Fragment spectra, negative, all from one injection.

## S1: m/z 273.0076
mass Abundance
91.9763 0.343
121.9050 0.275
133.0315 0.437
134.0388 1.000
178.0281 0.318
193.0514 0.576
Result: Likely formula C10H10O7S ([M-H]-, ion C10H9O7S-). Likely class: Cinnamic acids and derivatives. This scan alone may not settle the call. Retention time: 3.2 min. CE 53.
Structure candidates for C10H10O7S [M-H]-, most likely first: ferulic acid 4-sulfate, COc1cc(C=CC(=O)O)ccc1OS(=O)(=O)O (0.28); Isoferulic acid 3-sulfate, COc1ccc(C=CC(=O)O)cc1OS(=O)(=O)O (0.04); COc1ccc(C=CC(=O)O)c(OS(=O)(=O)O)c1 (in silico) (0.04); not listed (0.64)

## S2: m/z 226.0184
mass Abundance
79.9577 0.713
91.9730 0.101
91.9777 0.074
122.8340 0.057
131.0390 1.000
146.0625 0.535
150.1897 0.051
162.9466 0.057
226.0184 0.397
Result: Reads as calcium adduct ion (CaC11H8NO2-). Retention time: 3.3 min. CE 53.

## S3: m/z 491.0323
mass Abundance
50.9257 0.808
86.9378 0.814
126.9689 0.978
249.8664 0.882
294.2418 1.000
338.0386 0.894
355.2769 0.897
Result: Ion formula C18H19O12S2-; adduct and structure open. Another ion of the same compound would help confirm this. Much of the strong signal is not assigned to this ion. Retention time: 3.3 min. CE 53.

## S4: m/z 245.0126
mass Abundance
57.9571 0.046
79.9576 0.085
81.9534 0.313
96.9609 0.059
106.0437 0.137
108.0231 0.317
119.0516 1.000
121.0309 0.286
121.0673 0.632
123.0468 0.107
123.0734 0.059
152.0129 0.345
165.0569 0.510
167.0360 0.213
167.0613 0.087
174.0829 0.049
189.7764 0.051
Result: Peaks explained: 167.0360 C8H7O4-, 165.0569 C9H9O3-, 121.0673 C8H9O-, 121.0309 C7H5O2-, 119.0516 C8H7O-, 96.9609 HO4S-. Likely formula C9H10O6S ([M-H]-, ion C9H9O6S-). Retention time: 3.3 min. CE 53.
Structure candidates for C9H10O6S [M-H]-, most likely first: 2-[4-(sulfooxy)phenyl]propanoic acid, CC(C(=O)O)c1ccc(OS(=O)(=O)O)cc1 (0.23); 3-(3-Hydroxyphenyl)propionic acid sulfate, O=C(O)CCc1cccc(OS(=O)(=O)O)c1 (0.08); not listed (0.69)

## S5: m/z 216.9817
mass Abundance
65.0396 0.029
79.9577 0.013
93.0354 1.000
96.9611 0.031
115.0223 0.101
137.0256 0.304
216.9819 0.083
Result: Main product ions: 137.0256 C7H5O3-, 93.0354 C6H5O-. Tentative composition C7H5O6S-. Retention time: 3.3 min. CE 53.
Structure candidates for C7H6O6S [M-H]-, most likely first: 4-Hydroxybenzoic acid sulfate, O=C(O)c1ccc(OS(=O)(=O)O)cc1 (0.11); 3-Hydroxybenzoic acid sulfate, O=C(O)c1cccc(OS(=O)(=O)O)c1 (0.10); not listed (0.79)

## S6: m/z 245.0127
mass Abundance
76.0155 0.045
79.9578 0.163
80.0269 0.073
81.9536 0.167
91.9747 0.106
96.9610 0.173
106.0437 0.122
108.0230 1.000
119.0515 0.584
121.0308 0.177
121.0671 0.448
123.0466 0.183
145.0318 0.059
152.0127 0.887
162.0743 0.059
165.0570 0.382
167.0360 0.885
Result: Main product ions: 167.0360 C8H7O4-, 121.0671 C8H9O-, 119.0515 C8H7O-. Likely formula C9H10O6S ([M-H]-, ion C9H9O6S-). Retention time: 3.3 min. CE 53.
Structure candidates for C9H10O6S [M-H]-, most likely first: 2-[4-(sulfooxy)phenyl]propanoic acid, CC(C(=O)O)c1ccc(OS(=O)(=O)O)cc1 (0.23); 3-(3-Hydroxyphenyl)propionic acid sulfate, O=C(O)CCc1cccc(OS(=O)(=O)O)c1 (0.08); not listed (0.69)

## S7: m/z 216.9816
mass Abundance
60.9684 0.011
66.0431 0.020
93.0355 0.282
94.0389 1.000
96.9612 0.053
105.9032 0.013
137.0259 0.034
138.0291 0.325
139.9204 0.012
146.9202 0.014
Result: Tentative composition C7H5O6S-. This scan alone may not settle the call. Much of the strong signal is not assigned to this ion. Retention time: 3.4 min. CE 53.

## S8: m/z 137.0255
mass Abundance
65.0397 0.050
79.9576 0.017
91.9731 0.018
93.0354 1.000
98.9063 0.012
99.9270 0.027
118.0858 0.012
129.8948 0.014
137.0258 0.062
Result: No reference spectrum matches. Formula: undetermined. Neutral losses: CO2 to 93.0354. Retention time: 3.4 min. CE 53.

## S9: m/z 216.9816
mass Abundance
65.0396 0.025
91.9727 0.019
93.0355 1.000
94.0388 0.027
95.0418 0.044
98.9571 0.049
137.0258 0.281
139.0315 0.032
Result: Peaks explained: 137.0258 C7H5O3-, 93.0355 C6H5O-. Tentative composition C7H5O6S-. Retention time: 3.4 min. CE 53.
Structure candidates for C7H6O6S [M-H]-, most likely first: 4-Hydroxybenzoic acid sulfate, O=C(O)c1ccc(OS(=O)(=O)O)cc1 (0.11); 3-Hydroxybenzoic acid sulfate, O=C(O)c1cccc(OS(=O)(=O)O)c1 (0.10); not listed (0.79)

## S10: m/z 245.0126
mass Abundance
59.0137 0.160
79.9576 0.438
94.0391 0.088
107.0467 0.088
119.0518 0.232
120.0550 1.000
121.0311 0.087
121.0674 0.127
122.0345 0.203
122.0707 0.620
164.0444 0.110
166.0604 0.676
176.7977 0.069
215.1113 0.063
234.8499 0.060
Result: Tentative composition C9H9O6S-. Much of the strong signal is not assigned to this ion. Retention time: 3.4 min. CE 53.

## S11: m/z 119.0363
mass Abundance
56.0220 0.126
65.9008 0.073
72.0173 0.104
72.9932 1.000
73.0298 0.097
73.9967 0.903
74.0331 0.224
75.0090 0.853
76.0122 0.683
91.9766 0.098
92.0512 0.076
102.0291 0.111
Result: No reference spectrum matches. Formula: undetermined. Retention time: 3.4 min. CE 53.

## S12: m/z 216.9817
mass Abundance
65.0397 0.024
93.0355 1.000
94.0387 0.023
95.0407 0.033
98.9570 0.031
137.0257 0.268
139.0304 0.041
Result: Main product ions: 137.0257 C7H5O3-, 93.0355 C6H5O-. Tentative composition C7H5O6S-. Likely class: Organic sulfuric acids and derivatives. Retention time: 3.4 min. CE 53.
Structure candidates for C7H6O6S [M-H]-, most likely first: 4-Hydroxybenzoic acid sulfate, O=C(O)c1ccc(OS(=O)(=O)O)cc1 (0.11); 3-Hydroxybenzoic acid sulfate, O=C(O)c1cccc(OS(=O)(=O)O)c1 (0.10); not listed (0.79)

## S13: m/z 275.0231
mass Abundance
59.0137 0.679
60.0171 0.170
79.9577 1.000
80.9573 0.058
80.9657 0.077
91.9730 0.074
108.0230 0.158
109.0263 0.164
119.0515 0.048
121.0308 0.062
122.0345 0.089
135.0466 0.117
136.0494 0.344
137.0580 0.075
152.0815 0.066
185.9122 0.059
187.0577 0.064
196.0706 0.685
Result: Fragments: 121.0308 C7H5O2-, 119.0515 C8H7O-, 80.9657 HO3S-, 59.0137 C2H3O2-. Tentatively Dihydro-ferulic acid sulfate, COc1cc(CCC(=O)O)ccc1OS(=O)(=O)O or a related isomer (C10H12O7S, [M-H]-). Retention time: 3.5 min. CE 53.
Structure candidates for C10H12O7S [M-H]-, most likely first: COc1ccc(CCC(=O)O)cc1OS(=O)(=O)O (0.06); Dihydro-ferulic acid sulfate, COc1cc(CCC(=O)O)ccc1OS(=O)(=O)O (0.05); not listed (0.89)

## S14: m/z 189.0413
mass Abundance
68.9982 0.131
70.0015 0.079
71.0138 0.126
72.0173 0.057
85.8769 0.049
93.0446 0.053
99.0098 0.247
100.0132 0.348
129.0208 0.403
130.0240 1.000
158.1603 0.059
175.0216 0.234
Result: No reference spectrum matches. Formula: undetermined. Neutral losses: C2H4O2 to 129.0208. Retention time: 3.5 min. CE 53.

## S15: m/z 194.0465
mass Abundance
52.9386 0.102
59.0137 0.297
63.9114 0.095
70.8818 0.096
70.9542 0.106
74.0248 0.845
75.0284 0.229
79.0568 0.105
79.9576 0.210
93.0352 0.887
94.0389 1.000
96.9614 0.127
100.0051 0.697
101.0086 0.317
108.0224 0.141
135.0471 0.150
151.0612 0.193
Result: Fragments: 100.0051 C3H2NO3-, 93.0352 C6H5O-, 74.0248 C2H4NO2-, 59.0137 C2H3O2-. Ion formula C9H8NO4-; adduct and structure open. Retention time: 3.6 min. CE 53.

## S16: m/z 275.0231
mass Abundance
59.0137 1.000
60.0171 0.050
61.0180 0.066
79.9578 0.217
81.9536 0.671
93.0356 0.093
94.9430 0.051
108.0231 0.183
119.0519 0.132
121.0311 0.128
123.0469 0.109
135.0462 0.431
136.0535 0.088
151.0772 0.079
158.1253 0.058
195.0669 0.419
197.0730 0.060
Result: Fragment formulas: 195.0669 C10H11O4-, 135.0462 C8H7O2-, 59.0137 C2H3O2-. [M-H]- of C10H12O7S; probably Dihydro-ferulic acid sulfate, COc1cc(CCC(=O)O)ccc1OS(=O)(=O)O or a near isomer. Likely class: Phenylpropanoic acids. Retention time: 3.6 min. CE 53.
Structure candidates for C10H12O7S [M-H]-, most likely first: Dihydro-ferulic acid sulfate, COc1cc(CCC(=O)O)ccc1OS(=O)(=O)O (0.20); COc1ccc(CCC(=O)O)cc1OS(=O)(=O)O (0.10); not listed (0.70)

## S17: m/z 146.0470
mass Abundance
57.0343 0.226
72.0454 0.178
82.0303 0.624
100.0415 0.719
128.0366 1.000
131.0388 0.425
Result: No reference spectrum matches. Formula: undetermined. Neutral losses: H2O to 128.0366, CH2O2 to 100.0415. Retention time: 3.6 min. CE 53.

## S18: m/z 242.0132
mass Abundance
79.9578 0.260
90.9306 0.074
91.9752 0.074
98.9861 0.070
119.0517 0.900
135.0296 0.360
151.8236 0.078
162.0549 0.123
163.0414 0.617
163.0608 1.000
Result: Fragments: 163.0414 C9H7O3-, 119.0517 C8H7O-. Tentative composition C9H8NO5S-. Retention time: 3.6 min. CE 53.
Structure candidates for C9H9NO5S [M-H]-, most likely first: [4-(3-amino-3-oxoprop-1-enyl)phenyl] hydrogen sulfate, NC(=O)C=Cc1ccc(OS(=O)(=O)O)cc1 (in silico) (0.08); NS(=O)(=O)Oc1ccc(C=CC(=O)O)cc1 (in silico) (0.06); [3-(3-amino-3-oxoprop-1-enyl)phenyl] hydrogen sulfate, NC(=O)C=Cc1cccc(OS(=O)(=O)O)c1 (0.03); not listed (0.83)

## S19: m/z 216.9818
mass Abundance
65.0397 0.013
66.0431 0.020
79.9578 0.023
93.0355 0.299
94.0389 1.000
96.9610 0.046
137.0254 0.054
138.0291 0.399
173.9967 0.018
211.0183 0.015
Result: Main product ions: 137.0254 C7H5O3-, 96.9610 HO4S-, 93.0355 C6H5O-. Tentative composition C7H5O6S-. Much of the strong signal is not assigned to this ion. Retention time: 3.8 min. CE 53.

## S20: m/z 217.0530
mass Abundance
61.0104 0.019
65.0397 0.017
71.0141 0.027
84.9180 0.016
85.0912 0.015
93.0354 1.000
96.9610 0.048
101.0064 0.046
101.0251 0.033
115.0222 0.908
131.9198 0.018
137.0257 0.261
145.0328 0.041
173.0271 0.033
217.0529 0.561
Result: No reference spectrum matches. Ranked ion formulas (unconfirmed): C9H13O4S- (score 0.42, explains 62%). Retention time: 4.0 min. CE 53.

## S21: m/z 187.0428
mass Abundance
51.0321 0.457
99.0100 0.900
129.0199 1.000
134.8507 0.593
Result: Tentative composition C8H11O3S-. This scan alone may not settle the call. Much of the strong signal is not assigned to this ion. Retention time: 4.2 min. CE 53.

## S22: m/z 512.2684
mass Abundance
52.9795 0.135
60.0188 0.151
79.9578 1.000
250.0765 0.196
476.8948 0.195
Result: Tentative composition C26H42NO7S-. Retention time: 4.3 min. CE 53.

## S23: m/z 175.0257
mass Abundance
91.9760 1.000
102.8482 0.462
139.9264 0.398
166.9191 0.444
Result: Reads as inorganic or metal-containing ion. Retention time: 4.3 min. CE 53.

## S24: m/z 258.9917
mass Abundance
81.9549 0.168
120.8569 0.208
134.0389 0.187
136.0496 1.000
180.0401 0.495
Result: Ion formula C9H7O7S-; adduct and structure open. This scan alone may not settle the call. Much of the strong signal is not assigned to this ion. Retention time: 4.3 min. CE 53.

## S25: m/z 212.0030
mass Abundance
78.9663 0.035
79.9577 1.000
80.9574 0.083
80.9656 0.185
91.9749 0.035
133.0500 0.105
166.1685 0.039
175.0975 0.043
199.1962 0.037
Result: Reads as inorganic or metal-containing ion. Retention time: 4.5 min. CE 53.

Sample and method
Organism: Rattus norvegicus
Instrument: Thermo Q Exactive Orbitrap
Study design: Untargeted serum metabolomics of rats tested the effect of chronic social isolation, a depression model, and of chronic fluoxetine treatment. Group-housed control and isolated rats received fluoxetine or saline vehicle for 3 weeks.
Run details: dose: 15 mg/kg/day; material: serum; health: chronic social isolation (depression model); treatment: fluoxetine; time: 3 weeks treatment
Dataset: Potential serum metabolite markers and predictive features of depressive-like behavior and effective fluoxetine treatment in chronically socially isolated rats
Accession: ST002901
